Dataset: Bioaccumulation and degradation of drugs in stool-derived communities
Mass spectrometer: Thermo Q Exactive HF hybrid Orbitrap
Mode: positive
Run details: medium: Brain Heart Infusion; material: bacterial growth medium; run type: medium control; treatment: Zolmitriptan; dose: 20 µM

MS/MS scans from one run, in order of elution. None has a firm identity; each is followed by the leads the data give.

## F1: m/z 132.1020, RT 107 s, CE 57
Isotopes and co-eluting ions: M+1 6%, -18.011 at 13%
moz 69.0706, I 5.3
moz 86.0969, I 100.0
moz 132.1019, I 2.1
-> Ion C6H14NO2+, likely [M+H]+ of C6H13NO2; structure open. Class: Carboxylic acids and derivatives.
Assigned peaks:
  69.0706 = C5H9+ loss of CH5NO2
  86.0969 = C5H12N+ loss of CH2O2
  132.1019 = C6H14NO2+ (precursor)
Chance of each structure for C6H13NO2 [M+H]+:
  Norleucine, CCCCC(N)C(=O)O (0.30)
  Leucine, CC(C)CC(N)C(=O)O (0.12)
  Isoleucine, CCC(C)C(N)C(=O)O (0.04)
  other (0.54)

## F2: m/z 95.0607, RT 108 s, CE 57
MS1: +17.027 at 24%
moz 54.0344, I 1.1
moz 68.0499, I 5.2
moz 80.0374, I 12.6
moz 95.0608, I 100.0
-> Ion C5H7N2+, likely [M+H]+ of C5H6N2; structure open.
Assigned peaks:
  54.0344 = C3H4N+ loss of C2H3N
  68.0499 = C4H6N+ loss of HCN
  80.0374 = C4H4N2+•
  95.0608 = C5H7N2+ (precursor)
Chance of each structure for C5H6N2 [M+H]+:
  2-methylpyrazine, Cc1cnccn1 (0.30)
  other (0.70)

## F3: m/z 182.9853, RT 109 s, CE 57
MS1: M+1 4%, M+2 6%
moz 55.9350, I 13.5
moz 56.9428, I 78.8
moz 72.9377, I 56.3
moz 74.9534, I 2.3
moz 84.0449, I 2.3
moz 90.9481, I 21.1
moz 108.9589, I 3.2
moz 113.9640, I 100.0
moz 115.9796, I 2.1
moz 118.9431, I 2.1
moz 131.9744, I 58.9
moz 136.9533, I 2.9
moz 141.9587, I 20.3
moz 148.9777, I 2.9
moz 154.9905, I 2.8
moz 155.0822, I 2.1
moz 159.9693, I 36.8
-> Likely inorganic or metal-containing ion.

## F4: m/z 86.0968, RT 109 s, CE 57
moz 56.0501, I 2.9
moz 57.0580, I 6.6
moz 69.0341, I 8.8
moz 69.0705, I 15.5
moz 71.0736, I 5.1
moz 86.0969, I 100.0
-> Composition C5H12N+; not identified further. This scan alone may not settle the call.
Assigned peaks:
  56.0501 = C3H6N+ loss of C2H6
  69.0705 = C5H9+ loss of NH3
  86.0969 = C5H12N+ (precursor)

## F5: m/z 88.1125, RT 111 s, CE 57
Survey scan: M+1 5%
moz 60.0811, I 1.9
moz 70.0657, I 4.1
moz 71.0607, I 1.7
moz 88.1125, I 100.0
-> Ion C5H14N+, likely [M+H]+ of C5H13N; structure open.

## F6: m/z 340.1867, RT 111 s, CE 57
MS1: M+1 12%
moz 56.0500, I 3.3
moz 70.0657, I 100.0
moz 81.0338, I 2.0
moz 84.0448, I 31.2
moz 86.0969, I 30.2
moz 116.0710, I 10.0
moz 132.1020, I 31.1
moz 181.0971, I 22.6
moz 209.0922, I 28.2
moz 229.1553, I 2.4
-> [M+H]+ of C16H25N3O5; a weak lead is CCC(C)C(NC(=O)C1CCC(=O)N1)C(=O)N1CCCC1C(=O)O or something close to it.
Assigned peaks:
  70.0657 = C4H8N+
  84.0448 = C4H6NO+
  86.0969 = C5H12N+
  116.0710 = C5H10NO2+
  132.1020 = C6H14NO2+
  181.0971 = C9H13N2O2+ loss of C7H13NO3
  209.0922 = C10H13N2O3+ loss of C6H13NO2
Chance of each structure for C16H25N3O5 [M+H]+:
  CCC(C)C(NC(=O)C1CCC(=O)N1)C(=O)N1CCCC1C(=O)O (0.06)
  CC(C)CC(NC(=O)C1CCCN1C(=O)C1CCC(=O)N1)C(=O)O (in silico) (0.03)
  CCC(C)C(NC(=O)C1CCCN1C(=O)C1CCC(=O)N1)C(=O)O (in silico) (0.03)
  other (0.88)

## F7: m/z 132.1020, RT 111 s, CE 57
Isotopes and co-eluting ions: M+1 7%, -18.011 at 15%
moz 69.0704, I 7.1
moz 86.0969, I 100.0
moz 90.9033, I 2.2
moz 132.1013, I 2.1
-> Ion C6H14NO2+, likely [M+H]+ of C6H13NO2; structure open. Class: Carboxylic acids and derivatives.
Assigned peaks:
  69.0704 = C5H9+ loss of CH5NO2
  86.0969 = C5H12N+ loss of CH2O2
  132.1013 = C6H14NO2+ (precursor)
Chance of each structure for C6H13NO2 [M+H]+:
  Norleucine, CCCCC(N)C(=O)O (0.30)
  Leucine, CC(C)CC(N)C(=O)O (0.08)
  other (0.62)

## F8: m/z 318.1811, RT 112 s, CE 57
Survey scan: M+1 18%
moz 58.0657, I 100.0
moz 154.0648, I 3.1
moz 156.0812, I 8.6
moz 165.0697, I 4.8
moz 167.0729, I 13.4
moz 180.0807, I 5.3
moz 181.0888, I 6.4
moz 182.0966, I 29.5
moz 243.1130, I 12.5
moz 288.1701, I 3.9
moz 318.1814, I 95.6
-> Ion C17H24N3O3+, likely [M+H]+ of C17H23N3O3; structure open. Class: Indoles and derivatives.
Assigned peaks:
  58.0657 = C3H8N+
  156.0812 = C11H10N+ loss of C6H14N2O3
  165.0697 = C13H9+ loss of C4H15N3O3
  167.0729 = C12H9N+•
  182.0966 = C13H12N+ loss of C4H12N2O3
  243.1130 = C14H15N2O2+ loss of C3H9NO
  318.1814 = C17H24N3O3+ (precursor)
Chance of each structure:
  C[N+](C)(CO)CCc1c[nH]c2ccc(CC3COC(=O)N3)cc12 as [M]+ (0.10)
  CN(C)CCc1cn(CO)c2ccc(CC3COC(=O)N3)cc12 as [M+H]+ (0.06)
  CN(C)CCc1c[nH]c2ccc(CC3COC(=O)N3CO)cc12 as [M+H]+ (in silico) (0.05)
  other (0.79)

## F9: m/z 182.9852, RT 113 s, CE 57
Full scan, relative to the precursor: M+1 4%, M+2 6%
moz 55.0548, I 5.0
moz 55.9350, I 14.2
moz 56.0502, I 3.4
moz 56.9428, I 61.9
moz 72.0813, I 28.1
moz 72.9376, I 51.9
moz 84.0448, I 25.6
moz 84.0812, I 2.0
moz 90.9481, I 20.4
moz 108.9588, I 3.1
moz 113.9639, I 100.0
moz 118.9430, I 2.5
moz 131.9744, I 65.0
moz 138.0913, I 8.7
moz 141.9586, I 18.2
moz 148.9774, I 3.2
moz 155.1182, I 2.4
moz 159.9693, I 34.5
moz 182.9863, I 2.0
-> Likely inorganic or metal-containing ion.

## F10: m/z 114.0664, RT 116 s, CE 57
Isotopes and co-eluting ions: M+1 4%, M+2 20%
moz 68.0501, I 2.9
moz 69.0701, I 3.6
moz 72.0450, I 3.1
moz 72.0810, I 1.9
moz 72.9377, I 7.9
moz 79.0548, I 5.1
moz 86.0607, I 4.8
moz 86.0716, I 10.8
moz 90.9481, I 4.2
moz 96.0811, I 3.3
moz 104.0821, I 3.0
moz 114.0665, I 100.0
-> [M+H]+ of C4H7N3O; best candidate, uncertain: Creatinine, CN1CC(=O)NC1=N.

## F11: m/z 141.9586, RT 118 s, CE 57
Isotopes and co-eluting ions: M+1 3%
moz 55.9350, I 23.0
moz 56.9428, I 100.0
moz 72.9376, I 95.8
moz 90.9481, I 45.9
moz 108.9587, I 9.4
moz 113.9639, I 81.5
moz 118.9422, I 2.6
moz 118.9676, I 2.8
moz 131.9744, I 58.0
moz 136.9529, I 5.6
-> Likely inorganic or metal-containing ion.

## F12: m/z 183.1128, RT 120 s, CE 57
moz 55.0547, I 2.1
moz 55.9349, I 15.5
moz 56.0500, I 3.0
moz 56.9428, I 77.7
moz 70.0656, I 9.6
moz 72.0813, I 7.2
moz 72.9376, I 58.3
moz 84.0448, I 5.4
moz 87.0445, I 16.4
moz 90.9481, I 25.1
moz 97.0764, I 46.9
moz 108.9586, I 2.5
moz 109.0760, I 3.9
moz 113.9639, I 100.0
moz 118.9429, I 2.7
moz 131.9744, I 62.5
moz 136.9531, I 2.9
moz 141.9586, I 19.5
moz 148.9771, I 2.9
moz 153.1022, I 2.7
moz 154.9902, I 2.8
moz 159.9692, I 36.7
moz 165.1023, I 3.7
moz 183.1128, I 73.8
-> Composition C9H15N2O2+; not identified further. May be an in-source fragment. Much of the strong signal is not assigned to this ion. The spectrum may be mixed.

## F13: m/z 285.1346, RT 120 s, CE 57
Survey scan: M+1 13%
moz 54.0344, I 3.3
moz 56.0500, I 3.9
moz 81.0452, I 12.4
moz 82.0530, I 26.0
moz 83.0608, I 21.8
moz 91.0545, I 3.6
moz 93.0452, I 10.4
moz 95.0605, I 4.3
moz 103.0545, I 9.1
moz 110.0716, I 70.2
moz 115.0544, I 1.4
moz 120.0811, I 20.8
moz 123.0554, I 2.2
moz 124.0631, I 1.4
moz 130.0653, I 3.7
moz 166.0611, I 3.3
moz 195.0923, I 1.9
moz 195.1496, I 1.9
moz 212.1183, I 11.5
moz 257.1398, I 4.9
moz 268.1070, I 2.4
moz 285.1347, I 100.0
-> [M+H]+ of C15H16N4O2; a weak lead is CYCLO(-HIS-PHE), O=C1NC(Cc2cnc[nH]2)C(=O)NC1Cc1ccccc1 or something close to it. Class: Carboxylic acids and derivatives.
Assigned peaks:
  54.0344 = C3H4N+
  56.0500 = C3H6N+
  81.0452 = C4H5N2+
  83.0608 = C4H7N2+
  91.0545 = C7H7+ loss of C8H10N4O2
  93.0452 = C5H5N2+ loss of C10H12N2O2
  95.0605 = C5H7N2+ loss of C10H10N2O2
  103.0545 = C8H7+ loss of C7H10N4O2
  110.0716 = C5H8N3+ loss of C10H9NO2
  120.0811 = C8H10N+ loss of C7H7N3O2
  130.0653 = C9H8N+ loss of C6H9N3O2
  166.0611 = C7H8N3O2+ loss of C8H9N
  212.1183 = C13H14N3+ loss of C2H3NO2
  257.1398 = C14H17N4O+ loss of CO
  285.1347 = C15H17N4O2+ (precursor)
Chance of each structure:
  CYCLO(-HIS-PHE), O=C1NC(Cc2cnc[nH]2)C(=O)NC1Cc1ccccc1 as [M+H]+ (0.69)
  Phe-his, NC(Cc1ccccc1)C(=O)NC(Cc1cnc[nH]1)C(=O)O as [M+H-H2O]+ (0.09)
  other (0.22)

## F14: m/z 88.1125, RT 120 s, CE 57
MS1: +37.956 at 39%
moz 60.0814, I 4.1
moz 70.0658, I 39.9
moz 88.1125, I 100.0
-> Ion C5H14N+, likely [M+H]+ of C5H13N; structure open.

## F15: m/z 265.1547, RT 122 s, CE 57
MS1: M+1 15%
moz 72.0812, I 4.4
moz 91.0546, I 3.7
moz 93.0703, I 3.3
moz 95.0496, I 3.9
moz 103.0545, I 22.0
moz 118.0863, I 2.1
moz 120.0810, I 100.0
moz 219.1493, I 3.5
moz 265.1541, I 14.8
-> Likely Phenylalanylvaline, CC(C)C(NC(=O)C(N)Cc1ccccc1)C(=O)O or a close isomer (C14H20N2O3, [M+H]+). Class: Carboxylic acids and derivatives.
Assigned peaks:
  72.0812 = C4H10N+ loss of C10H11NO3
  103.0545 = C8H7+ loss of C6H14N2O3
  120.0810 = C8H10N+ loss of C6H11NO3
  265.1541 = C14H21N2O3+ (precursor)
Chance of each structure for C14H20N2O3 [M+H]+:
  Phenylalanylvaline, CC(C)C(NC(=O)C(N)Cc1ccccc1)C(=O)O (0.78)
  other (0.22)

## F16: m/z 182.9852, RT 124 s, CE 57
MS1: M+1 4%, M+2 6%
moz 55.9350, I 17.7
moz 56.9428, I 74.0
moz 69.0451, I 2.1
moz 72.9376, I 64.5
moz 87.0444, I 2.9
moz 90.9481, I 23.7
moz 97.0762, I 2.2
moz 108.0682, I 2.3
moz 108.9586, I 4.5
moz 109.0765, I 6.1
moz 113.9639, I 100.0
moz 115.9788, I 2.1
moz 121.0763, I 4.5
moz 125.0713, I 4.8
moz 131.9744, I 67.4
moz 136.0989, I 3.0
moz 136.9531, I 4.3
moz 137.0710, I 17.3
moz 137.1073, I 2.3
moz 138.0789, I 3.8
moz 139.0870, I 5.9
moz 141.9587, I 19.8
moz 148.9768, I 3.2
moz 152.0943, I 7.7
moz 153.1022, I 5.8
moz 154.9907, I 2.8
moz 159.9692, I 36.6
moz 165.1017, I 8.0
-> Likely inorganic or metal-containing ion.

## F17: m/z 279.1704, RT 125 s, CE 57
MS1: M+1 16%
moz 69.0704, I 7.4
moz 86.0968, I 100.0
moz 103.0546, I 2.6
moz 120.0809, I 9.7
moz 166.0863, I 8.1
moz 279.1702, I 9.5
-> [M+H]+ of C15H22N2O3; a weak lead is H-Leu-Phe-OH, CC(C)CC(N)C(=O)NC(Cc1ccccc1)C(=O)O or something close to it. Class: Carboxylic acids and derivatives.
Assigned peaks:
  69.0704 = C5H9+
  86.0968 = C5H12N+ loss of C10H11NO3
  120.0809 = C8H10N+ loss of C7H13NO3
  166.0863 = C9H12NO2+ loss of C6H11NO
  279.1702 = C15H23N2O3+ (precursor)
Chance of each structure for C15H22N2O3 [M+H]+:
  H-Leu-Phe-OH, CC(C)CC(N)C(=O)NC(Cc1ccccc1)C(=O)O (0.52)
  H-Ile-Phe, CCC(C)C(N)C(=O)NC(Cc1ccccc1)C(=O)O (0.06)
  other (0.42)

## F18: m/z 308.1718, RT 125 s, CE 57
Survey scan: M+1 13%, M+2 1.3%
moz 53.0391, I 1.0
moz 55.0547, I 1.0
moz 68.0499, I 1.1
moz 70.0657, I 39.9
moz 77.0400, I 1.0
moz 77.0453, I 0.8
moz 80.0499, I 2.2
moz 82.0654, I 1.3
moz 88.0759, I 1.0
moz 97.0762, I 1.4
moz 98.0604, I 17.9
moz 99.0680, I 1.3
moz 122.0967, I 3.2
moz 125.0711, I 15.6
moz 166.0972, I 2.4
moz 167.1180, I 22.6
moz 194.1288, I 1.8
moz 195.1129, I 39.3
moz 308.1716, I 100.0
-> Ion C14H22N5O3+, likely [M+H]+ of C14H21N5O3; structure open.
Assigned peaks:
  70.0657 = C4H8N+
  80.0499 = C5H6N+
  98.0604 = C5H8NO+
  122.0967 = C8H12N+ loss of C6H10N4O3
  125.0711 = C6H9N2O+ loss of C8H13N3O2
  166.0972 = C8H12N3O+ loss of C6H10N2O2
  167.1180 = C9H15N2O+ loss of C5H7N3O2
  194.1288 = C10H16N3O+ loss of C4H6N2O2
  195.1129 = C10H15N2O2+ loss of C4H7N3O
  308.1716 = C14H22N5O3+ (precursor)

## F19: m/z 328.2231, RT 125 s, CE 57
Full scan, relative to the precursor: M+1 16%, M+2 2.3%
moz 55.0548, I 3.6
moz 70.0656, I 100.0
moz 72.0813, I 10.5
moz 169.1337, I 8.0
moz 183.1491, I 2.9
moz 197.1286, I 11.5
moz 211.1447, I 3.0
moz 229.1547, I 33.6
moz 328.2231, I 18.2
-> [M+H]+ of C16H29N3O4; a weak lead is Diprotin B, CC(C)CC(NC(=O)C1CCCN1C(=O)C(N)C(C)C)C(=O)O or something close to it. Class: Carboxylic acids and derivatives.
Assigned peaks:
  70.0656 = C4H8N+
  72.0813 = C4H10N+
  169.1337 = C9H17N2O+ loss of C7H13NO3
  197.1286 = C10H17N2O2+ loss of C6H13NO2
  229.1547 = C11H21N2O3+ loss of C5H9NO
  328.2231 = C16H30N3O4+ (precursor)
Chance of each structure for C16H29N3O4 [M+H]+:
  Diprotin B, CC(C)CC(NC(=O)C1CCCN1C(=O)C(N)C(C)C)C(=O)O (0.30)
  CCC(C)C(NC(=O)C1CCCN1C(=O)C(N)C(C)C)C(=O)O (0.11)
  other (0.59)
